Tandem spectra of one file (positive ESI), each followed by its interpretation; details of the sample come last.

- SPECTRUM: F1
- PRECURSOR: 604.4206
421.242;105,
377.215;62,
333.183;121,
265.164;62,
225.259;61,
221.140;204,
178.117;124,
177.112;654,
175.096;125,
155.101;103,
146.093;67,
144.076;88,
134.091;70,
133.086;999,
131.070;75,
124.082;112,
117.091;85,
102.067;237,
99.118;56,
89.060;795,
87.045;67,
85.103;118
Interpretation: By mass alone: 146.093 C5H12N3O2+, 133.086 C6H13O3+, 117.091 C6H13O2+, 89.060 C4H9O2+. Commonly read as 133.086 (polyethylene glycol unit), 89.060 (polyethylene glycol unit), though other structures fit. Elutes at 497 s.

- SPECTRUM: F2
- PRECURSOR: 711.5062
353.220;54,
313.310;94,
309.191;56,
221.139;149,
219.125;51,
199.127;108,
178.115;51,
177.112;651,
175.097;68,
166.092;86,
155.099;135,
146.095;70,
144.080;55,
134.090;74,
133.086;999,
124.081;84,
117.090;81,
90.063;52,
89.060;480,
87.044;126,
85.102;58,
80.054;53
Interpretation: By mass alone: 133.086 C6H13O3+, 89.060 C4H9O2+, 87.044 C4H7O2+, 85.102 C6H13+. Commonly read as 133.086 (polyethylene glycol unit), 89.060 (polyethylene glycol unit), though other structures fit. Elutes at 490 s.

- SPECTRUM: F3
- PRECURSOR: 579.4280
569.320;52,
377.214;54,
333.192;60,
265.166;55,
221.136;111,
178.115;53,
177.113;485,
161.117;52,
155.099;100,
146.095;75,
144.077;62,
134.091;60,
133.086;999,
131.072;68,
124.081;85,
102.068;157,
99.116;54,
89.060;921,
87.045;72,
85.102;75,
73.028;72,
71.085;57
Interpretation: By mass alone: 161.117 C8H17O3+, 144.077 C5H10N3O2+, 133.086 C6H13O3+, 89.060 C4H9O2+, 87.045 C4H7O2+, 73.028 C3H5O2+, 71.085 C5H11+. Commonly read as 133.086 (polyethylene glycol unit), 89.060 (polyethylene glycol unit), though other structures fit. Elutes at 498 s.

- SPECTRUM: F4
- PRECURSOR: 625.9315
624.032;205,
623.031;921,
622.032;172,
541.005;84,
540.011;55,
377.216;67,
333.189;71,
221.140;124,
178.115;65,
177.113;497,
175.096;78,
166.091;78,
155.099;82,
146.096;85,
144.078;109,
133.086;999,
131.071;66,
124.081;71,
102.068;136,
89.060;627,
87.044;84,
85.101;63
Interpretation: By mass alone: 133.086 C6H13O3+, 131.071 C6H11O3+, 89.060 C4H9O2+, 87.044 C4H7O2+, 85.101 C6H13+. Commonly read as 133.086 (polyethylene glycol unit), 89.060 (polyethylene glycol unit), though other structures fit. Elutes at 495 s.

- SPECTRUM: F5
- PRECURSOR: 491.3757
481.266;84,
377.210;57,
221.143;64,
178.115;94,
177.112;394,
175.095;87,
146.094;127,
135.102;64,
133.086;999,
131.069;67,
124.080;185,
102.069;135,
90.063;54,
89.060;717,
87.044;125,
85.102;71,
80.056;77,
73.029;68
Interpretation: By mass alone: 135.102 C6H15O3+, 133.086 C6H13O3+, 89.060 C4H9O2+, 87.044 C4H7O2+, 85.102 C6H13+. Commonly read as 133.086 (polyethylene glycol unit), 89.060 (polyethylene glycol unit), though other structures fit. Elutes at 503 s.

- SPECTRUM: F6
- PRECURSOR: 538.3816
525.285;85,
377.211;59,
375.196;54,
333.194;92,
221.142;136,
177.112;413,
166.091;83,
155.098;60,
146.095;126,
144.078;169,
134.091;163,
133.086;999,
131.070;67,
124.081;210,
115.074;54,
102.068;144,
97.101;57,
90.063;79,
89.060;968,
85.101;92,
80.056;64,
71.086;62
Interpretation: By mass alone: 133.086 C6H13O3+, 97.101 C7H13+, 89.060 C4H9O2+, 85.101 C6H13+, 71.086 C5H11+. Commonly read as 133.086 (polyethylene glycol unit), 89.060 (polyethylene glycol unit), though other structures fit. Elutes at 500 s.

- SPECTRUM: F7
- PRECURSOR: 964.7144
964.712;959 "C48H102NO17+ (precursor)",
948.693;145,
947.685;136 "C48H99O17+",
397.243;85 "C18H37O9+",
357.336;131 "C22H45O3+",
313.309;286,
309.192;89 "C14H29O7+",
225.260;73,
221.139;206 "C10H21O5+",
178.114;82,
177.112;736 "C8H17O4+",
175.094;84,
169.194;99,
161.117;110 "C8H17O3+",
155.181;118,
134.088;71,
133.086;999 "C6H13O3+",
127.147;89,
117.092;127 "C6H13O2+",
113.130;77,
89.061;491 "C4H9O2+",
85.102;118 "C6H13+"
Interpretation: Tentatively CCCCCCCCCCCCCCCCOCCOCCOCCOCCOCCOCCOCCOCCOCCOCCOCCOCCOCCOCCOCCOCCO or a related isomer (C48H98O17, [M+NH4]+). Elutes at 503 s.
Candidates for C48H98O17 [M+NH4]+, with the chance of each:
  CCCCCCCCCCCCCCCCOCCOCCOCCOCCOCCOCCOCCOCCOCCOCCOCCOCCOCCOCCOCCOCCO: 0.26
  none of these: 0.74

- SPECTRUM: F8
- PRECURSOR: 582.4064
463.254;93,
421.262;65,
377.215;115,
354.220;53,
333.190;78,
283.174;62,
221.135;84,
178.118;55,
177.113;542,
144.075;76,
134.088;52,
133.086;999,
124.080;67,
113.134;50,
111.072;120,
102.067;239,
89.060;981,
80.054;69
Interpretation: By mass alone: 133.086 C6H13O3+, 89.060 C4H9O2+. Commonly read as 133.086 (polyethylene glycol unit), 89.060 (polyethylene glycol unit), though other structures fit. Elutes at 498 s.

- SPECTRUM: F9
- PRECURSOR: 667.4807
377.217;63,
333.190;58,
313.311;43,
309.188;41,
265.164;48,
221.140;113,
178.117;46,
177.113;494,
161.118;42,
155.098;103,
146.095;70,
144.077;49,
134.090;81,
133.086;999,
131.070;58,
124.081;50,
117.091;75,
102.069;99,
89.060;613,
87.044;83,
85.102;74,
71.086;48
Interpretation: By mass alone: 133.086 C6H13O3+, 131.070 C6H11O3+, 117.091 C6H13O2+, 89.060 C4H9O2+, 87.044 C4H7O2+, 85.102 C6H13+. Commonly read as 133.086 (polyethylene glycol unit), 89.060 (polyethylene glycol unit), though other structures fit. Elutes at 493 s.

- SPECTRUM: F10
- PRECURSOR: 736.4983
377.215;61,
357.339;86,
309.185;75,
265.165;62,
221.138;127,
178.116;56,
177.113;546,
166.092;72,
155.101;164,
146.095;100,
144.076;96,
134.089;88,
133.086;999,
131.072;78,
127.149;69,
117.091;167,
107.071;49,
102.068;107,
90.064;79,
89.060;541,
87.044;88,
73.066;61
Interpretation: By mass alone: 144.076 C5H10N3O2+, 133.086 C6H13O3+, 127.149 C9H19+, 89.060 C4H9O2+, 87.044 C4H7O2+. Commonly read as 133.086 (polyethylene glycol unit), 89.060 (polyethylene glycol unit), though other structures fit. Formula candidates: C41H70NO10+, score 0.14. Elutes at 490 s.

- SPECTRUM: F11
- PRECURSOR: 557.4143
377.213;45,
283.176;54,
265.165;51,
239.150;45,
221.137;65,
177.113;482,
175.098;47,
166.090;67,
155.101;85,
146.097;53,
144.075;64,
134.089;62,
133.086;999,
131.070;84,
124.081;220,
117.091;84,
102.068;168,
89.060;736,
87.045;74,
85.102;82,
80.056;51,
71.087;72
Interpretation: By mass alone: 146.097 C10H12N+, 133.086 C6H13O3+, 131.070 C6H11O3+, 117.091 C6H13O2+, 89.060 C4H9O2+, 87.045 C4H7O2+, 85.102 C6H13+. Commonly read as 133.086 (polyethylene glycol unit), 89.060 (polyethylene glycol unit), though other structures fit. Elutes at 499 s.

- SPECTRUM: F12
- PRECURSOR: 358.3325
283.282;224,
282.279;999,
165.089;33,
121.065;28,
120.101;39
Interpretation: Formula candidates: C21H44NO3+, score 0.45. Elutes at 455 s.

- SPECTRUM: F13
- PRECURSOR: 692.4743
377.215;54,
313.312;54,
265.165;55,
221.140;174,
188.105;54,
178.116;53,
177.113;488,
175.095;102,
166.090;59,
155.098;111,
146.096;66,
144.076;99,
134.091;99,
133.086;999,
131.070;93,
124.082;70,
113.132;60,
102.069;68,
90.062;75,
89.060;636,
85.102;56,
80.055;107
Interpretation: By mass alone: 146.096 C10H12N+, 133.086 C6H13O3+, 113.132 C8H17+, 89.060 C4H9O2+. Commonly read as 133.086 (polyethylene glycol unit), 89.060 (polyethylene glycol unit), though other structures fit. Elutes at 492 s.

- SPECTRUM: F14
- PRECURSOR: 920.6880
920.690;610 "C46H98NO16+ (precursor)",
904.669;101,
903.661;142 "C46H95O16+",
358.342;57,
357.338;61 "C22H45O3+",
353.216;71,
313.309;118 "C20H41O2+",
265.163;63,
225.260;55,
221.137;111,
177.112;524 "C8H17O4+",
175.098;66,
161.118;67 "C8H17O3+",
155.177;60,
133.086;999 "C6H13O3+",
125.133;60 "C9H17+",
117.089;107,
113.135;76,
97.101;52 "C7H13+",
89.060;461 "C4H9O2+",
87.045;57 "C4H7O2+",
85.102;57 "C6H13+"
Interpretation: Tentatively CCCCCCCCCCCCCCCCOCCOCCOCCOCCOCCOCCOCCOCCOCCOCCOCCOCCOCCOCCOCCO or a related isomer (C46H94O16, [M+NH4]+). Class: Organooxygen compounds. Elutes at 504 s.
Candidates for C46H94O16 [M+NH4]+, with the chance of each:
  CCCCCCCCCCCCCCCCOCCOCCOCCOCCOCCOCCOCCOCCOCCOCCOCCOCCOCCOCCOCCO: 0.37
  none of these: 0.63

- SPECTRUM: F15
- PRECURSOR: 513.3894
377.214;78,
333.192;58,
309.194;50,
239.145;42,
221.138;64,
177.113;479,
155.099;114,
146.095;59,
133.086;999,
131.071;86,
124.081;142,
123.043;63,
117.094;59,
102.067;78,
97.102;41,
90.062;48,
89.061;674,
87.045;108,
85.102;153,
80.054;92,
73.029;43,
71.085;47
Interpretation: By mass alone: 133.086 C6H13O3+, 131.071 C6H11O3+, 87.045 C4H7O2+. Commonly read as 133.086 (polyethylene glycol unit), though other structures fit. Elutes at 501 s.

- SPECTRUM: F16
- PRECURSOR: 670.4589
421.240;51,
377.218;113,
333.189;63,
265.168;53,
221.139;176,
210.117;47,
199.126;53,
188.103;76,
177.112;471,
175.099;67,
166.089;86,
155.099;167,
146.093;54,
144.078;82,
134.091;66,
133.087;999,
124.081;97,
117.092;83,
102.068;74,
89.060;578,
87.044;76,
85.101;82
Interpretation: By mass alone: 133.087 C6H13O3+, 89.060 C4H9O2+, 87.044 C4H7O2+, 85.101 C6H13+. Commonly read as 133.087 (polyethylene glycol unit), 89.060 (polyethylene glycol unit), though other structures fit. Elutes at 493 s.

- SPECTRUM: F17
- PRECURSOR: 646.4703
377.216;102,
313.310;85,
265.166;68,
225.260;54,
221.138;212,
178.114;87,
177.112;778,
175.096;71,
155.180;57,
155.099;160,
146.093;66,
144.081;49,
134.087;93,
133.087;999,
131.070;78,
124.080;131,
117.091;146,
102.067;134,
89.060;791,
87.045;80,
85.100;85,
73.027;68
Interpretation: By mass alone: 155.180 C11H23+, 133.087 C6H13O3+, 131.070 C6H11O3+, 117.091 C6H13O2+, 89.060 C4H9O2+. Commonly read as 133.087 (polyethylene glycol unit), 89.060 (polyethylene glycol unit), though other structures fit. Elutes at 495 s.

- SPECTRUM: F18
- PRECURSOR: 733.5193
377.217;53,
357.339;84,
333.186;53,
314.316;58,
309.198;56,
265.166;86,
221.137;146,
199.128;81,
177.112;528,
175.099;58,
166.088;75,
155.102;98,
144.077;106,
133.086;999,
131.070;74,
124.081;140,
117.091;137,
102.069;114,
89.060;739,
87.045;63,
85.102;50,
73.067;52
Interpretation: By mass alone: 144.077 C5H10N3O2+, 133.086 C6H13O3+, 131.070 C6H11O3+, 117.091 C6H13O2+, 89.060 C4H9O2+. Commonly read as 133.086 (polyethylene glycol unit), 89.060 (polyethylene glycol unit), though other structures fit. Elutes at 490 s.

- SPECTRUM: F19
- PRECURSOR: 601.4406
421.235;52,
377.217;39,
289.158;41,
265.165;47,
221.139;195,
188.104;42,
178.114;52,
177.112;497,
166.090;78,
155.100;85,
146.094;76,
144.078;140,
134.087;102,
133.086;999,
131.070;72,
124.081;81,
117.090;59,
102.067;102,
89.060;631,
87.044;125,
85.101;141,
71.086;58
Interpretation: By mass alone: 133.086 C6H13O3+, 131.070 C6H11O3+, 89.060 C4H9O2+, 87.044 C4H7O2+, 85.101 C6H13+, 71.086 C5H11+. Commonly read as 133.086 (polyethylene glycol unit), 89.060 (polyethylene glycol unit), though other structures fit. Elutes at 496 s.

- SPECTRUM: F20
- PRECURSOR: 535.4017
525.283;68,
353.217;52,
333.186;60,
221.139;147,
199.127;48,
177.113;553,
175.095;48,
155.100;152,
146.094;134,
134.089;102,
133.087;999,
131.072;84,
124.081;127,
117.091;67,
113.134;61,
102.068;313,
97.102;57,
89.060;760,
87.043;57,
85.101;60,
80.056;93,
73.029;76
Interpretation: By mass alone: 133.087 C6H13O3+, 89.060 C4H9O2+, 85.101 C6H13+, 73.029 C3H5O2+. Commonly read as 133.087 (polyethylene glycol unit), 89.060 (polyethylene glycol unit), though other structures fit. Elutes at 500 s.

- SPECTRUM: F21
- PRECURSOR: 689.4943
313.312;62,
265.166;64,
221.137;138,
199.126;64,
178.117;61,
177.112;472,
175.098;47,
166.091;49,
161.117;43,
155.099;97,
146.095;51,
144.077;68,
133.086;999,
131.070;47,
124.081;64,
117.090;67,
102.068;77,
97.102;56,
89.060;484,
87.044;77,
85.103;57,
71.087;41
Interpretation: By mass alone: 133.086 C6H13O3+, 89.060 C4H9O2+, 87.044 C4H7O2+. Commonly read as 133.086 (polyethylene glycol unit), 89.060 (polyethylene glycol unit), though other structures fit. Elutes at 491 s.

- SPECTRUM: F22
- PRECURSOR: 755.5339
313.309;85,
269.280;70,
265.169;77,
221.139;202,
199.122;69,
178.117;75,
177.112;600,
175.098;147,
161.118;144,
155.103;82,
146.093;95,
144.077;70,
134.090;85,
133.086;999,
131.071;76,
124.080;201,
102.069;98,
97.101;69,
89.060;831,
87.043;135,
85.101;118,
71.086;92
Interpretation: By mass alone: 161.118 C8H17O3+, 144.077 C5H10N3O2+, 133.086 C6H13O3+, 131.071 C6H11O3+, 97.101 C7H13+, 89.060 C4H9O2+, 87.043 C4H7O2+, 85.101 C6H13+, 71.086 C5H11+. Commonly read as 133.086 (polyethylene glycol unit), 89.060 (polyethylene glycol unit), though other structures fit. Elutes at 489 s.

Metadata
Source: Homo sapiens
Mass spectrometer: maXis
Material: urine
Treatment: storage in fridge for 24 hours
Project: Urine Storage Study 5.16.22
